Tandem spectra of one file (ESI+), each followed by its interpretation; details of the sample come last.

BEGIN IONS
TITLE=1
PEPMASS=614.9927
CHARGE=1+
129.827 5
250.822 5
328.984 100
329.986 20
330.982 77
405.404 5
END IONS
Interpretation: Reads as inorganic or metal-containing ion. Retention 2.9 min.

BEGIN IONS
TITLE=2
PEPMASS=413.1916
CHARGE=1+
69.034 9 C4H5O+
80.948 6
114.054 10 C5H8NO2+
126.092 24 C7H12NO+
138.091 66 C8H12NO+
154.086 67 C8H12NO2+
156.846 5
181.015 7
209.044 7 C10H9O5+
223.060 100 C11H11O5+
301.140 11 C13H21N2O6+
318.097 23 C16H16NO6+ loss of C3H13NO2
336.107 88 C16H18NO7+ loss of C3H11NO
350.122 11 C17H20NO7+ loss of C2H9NO
368.134 50 C17H22NO8+ loss of C2H7N
END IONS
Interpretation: Tentative composition C19H29N2O8+. Another ion of the same compound would help confirm this. Retention 3.0 min.

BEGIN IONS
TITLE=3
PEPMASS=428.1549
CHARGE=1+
57.070 11 C4H9+
58.066 5 C3H8N+
68.048 5
80.948 10
86.096 6 C5H12N+
89.060 11 C4H9O2+
98.060 9 C5H8NO+
113.957 5
121.065 6 C8H9O+
126.091 48 C7H12NO+
137.059 12 C8H9O2+
154.086 98 C8H12NO2+
165.054 38 C9H9O3+
168.895 6
214.107 100 C10H16NO4+
225.951 6
242.102 26 C11H16NO5+
304.079 8
338.122 9 C16H20NO7+ loss of C3H6O3
351.109 6 C17H19O8+ loss of C2H7NO2
378.118 6 C18H20NO8+ loss of CH6O2
410.139 7
END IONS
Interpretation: Tentative composition C19H26NO10+. Retention 3.0 min.

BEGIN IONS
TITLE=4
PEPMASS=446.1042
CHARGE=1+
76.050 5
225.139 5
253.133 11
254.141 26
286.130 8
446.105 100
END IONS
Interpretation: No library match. Tentative formulas, best first: C17H24N3O7S2+ 0.18. Retention 3.1 min.

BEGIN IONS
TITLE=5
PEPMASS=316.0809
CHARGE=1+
80.949 4
105.033 15 C7H5O+
106.957 3
131.043 4
149.060 58 C9H9O2+
150.063 14
196.250 3
300.166 4
310.206 4
316.081 100 C16H14NO6+ (precursor)
END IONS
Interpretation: Tentative composition C16H14NO6+. Retention 3.1 min.

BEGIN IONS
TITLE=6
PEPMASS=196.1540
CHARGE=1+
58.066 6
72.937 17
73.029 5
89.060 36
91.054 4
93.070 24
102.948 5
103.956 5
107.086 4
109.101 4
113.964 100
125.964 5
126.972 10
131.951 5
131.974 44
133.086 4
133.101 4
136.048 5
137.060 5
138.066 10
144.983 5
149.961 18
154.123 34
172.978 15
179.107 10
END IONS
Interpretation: C8H22NO4+; most likely C8H18O4 as [M+NH4]+. No structure assigned. Much of the strong signal is not assigned to this ion. Retention 3.1 min.

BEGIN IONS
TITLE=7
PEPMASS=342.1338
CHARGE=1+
58.066 6 C3H8N+
80.948 5
115.075 5 C6H11O2+
154.087 7 C8H12NO2+
238.087 16 C15H12NO2+
250.107 6 C13H16NO4+ loss of C6H4O
282.076 25 C16H12NO4+ loss of C3H8O
296.091 35 C17H14NO4+ loss of C2H6O
310.107 100 C18H16NO4+ loss of CH4O
311.111 6
342.132 13 C19H20NO5+ (precursor)
END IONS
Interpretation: Tentative composition C19H20NO5+. Retention 3.2 min.

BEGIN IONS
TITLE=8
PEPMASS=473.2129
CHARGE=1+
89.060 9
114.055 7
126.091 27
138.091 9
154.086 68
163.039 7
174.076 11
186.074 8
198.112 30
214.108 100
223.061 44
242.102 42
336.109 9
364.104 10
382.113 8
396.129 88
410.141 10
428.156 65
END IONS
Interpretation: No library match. Formula: undetermined. Losses from the precursor: C2H7N to 428.156. Retention 3.3 min.

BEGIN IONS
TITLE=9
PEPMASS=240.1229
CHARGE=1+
59.050 20 C3H7O+
89.060 37 C4H9O2+
101.060 100 C5H9O2+
124.076 10 C7H10NO+
133.086 12 C6H13O3+
194.943 5
195.122 14
217.959 4
240.123 57 C12H18NO4+ (precursor)
END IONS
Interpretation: Tentative composition C12H18NO4+. Retention 3.4 min.

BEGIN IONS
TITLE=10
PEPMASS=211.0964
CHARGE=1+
80.948 27
86.096 4
88.953 13
105.034 62 C7H5O+ benzoyl
147.990 5
149.060 100 C9H9O2+ loss of C2H6O2
150.063 4
END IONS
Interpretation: [M+H]+ of C11H14O4, probably 2-(2-Hydroxyethoxy)ethyl benzoate, O=C(OCCOCCO)c1ccccc1. A better scan would help confirm this. Retention 3.4 min.
Candidates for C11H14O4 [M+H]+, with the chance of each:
  0.77 2-(2-Hydroxyethoxy)ethyl benzoate, O=C(OCCOCCO)c1ccccc1
  0.23 none of these

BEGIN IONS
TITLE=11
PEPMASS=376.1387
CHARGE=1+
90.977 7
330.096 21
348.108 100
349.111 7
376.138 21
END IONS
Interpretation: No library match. Tentative formulas, best first: C19H22NO7+ 0.48. Losses from the precursor: C2H4 to 348.108, C2H6O to 330.096. Retention 3.5 min.

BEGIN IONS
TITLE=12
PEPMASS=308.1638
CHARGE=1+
58.066 22 C3H8N+
59.049 2 C3H7O+
76.967 1
80.948 2
84.081 7 C5H10N+
193.065 7 C14H9O+
217.100 9 C17H13+ loss of C3H9NO2
219.080 10 C16H11O+ loss of C4H11NO
227.086 7 C18H11+ loss of C2H11NO2
233.096 2 C17H13O+ loss of C3H9NO
235.111 7 C17H15O+ loss of C3H7NO
244.270 2
245.096 19 C18H13O+ loss of C2H9NO
246.100 2
263.106 27 C18H15O2+ loss of C2H7N
290.154 3 C20H20NO+ loss of H2O
308.164 100 C20H22NO2+ (precursor)
END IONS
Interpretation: C20H22NO2+; most likely C20H21NO2 as [M+H]+. No structure assigned. Retention 3.5 min.

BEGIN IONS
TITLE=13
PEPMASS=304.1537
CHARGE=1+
90.977 11
213.114 17 C14H15NO+•
230.081 100 C13H12NO3+ loss of C4H10O
231.085 5
258.112 41 C15H16NO3+ loss of C2H6O
272.092 24
276.122 6 C15H18NO4+ loss of C2H4
286.144 6 C17H20NO3+ loss of H2O
290.101 14
304.153 99 C17H22NO4+ (precursor)
END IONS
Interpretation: C17H22NO4+; most likely C17H21NO4 as [M+H]+. No structure assigned. Retention 3.6 min.

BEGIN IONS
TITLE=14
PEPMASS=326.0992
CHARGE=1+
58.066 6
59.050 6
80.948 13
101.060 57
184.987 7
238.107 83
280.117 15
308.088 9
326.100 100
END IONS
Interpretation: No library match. Tentative formulas, best first: C16H17NNaO5+ 0.37; C13H16N3O7+ 0.11. Retention 3.9 min.

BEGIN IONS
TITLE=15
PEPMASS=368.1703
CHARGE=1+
59.049 12 C3H7O+
162.091 14 C10H12NO+
178.086 10 C10H12NO2+
194.118 10 C11H16NO2+
222.113 32 C12H16NO3+
231.089 7
258.076 6
290.102 100 C15H16NO5+ loss of C3H10O2
291.106 5
304.117 33 C16H18NO5+ loss of C2H8O2
322.128 98 C16H20NO6+ loss of C2H6O
323.133 9
336.144 79 C17H22NO6+ loss of CH4O
337.147 6
368.171 44 C18H26NO7+ (precursor)
END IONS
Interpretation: C18H26NO7+; most likely C18H25NO7 as [M+H]+. No structure assigned. Retention 3.9 min.

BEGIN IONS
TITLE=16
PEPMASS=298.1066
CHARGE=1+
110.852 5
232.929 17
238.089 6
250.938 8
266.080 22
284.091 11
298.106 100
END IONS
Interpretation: The ion is C17H16NO4+. Another ion of the same compound would help confirm this. Retention 3.9 min.

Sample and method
Mass spectrometer: Q Exactive
This injection: material: standard mix; method: C18 RP UHPLC positive, Q Exactive; run type: standard
Data set: Neurogerm Core buffer-stored samples.
